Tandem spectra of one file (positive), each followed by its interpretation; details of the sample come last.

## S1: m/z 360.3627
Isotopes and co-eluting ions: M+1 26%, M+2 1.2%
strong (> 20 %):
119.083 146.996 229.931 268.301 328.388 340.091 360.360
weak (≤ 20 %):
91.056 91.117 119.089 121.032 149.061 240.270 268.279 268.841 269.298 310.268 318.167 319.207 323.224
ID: Best ion formula, uncertain: C25H46N+. This scan alone may not settle the call. It comes off at 13.5 min. Collision energy 15.

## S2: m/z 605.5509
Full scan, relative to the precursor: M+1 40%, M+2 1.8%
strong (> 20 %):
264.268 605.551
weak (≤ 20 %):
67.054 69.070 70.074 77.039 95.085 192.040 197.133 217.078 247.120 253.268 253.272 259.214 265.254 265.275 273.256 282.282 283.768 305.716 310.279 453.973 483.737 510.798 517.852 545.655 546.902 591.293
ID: No formula scored well. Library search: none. It comes off at 13.5 min. Collision energy 15.

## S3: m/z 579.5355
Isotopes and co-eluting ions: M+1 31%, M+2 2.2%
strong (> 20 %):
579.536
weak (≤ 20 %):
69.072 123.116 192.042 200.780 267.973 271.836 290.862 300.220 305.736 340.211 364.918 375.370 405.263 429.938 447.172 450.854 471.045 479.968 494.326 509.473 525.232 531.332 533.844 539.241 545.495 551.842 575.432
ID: No formula scored well. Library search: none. It comes off at 13.5 min. Collision energy 15.

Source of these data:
Instrument: Waters SYNAPT G2-S
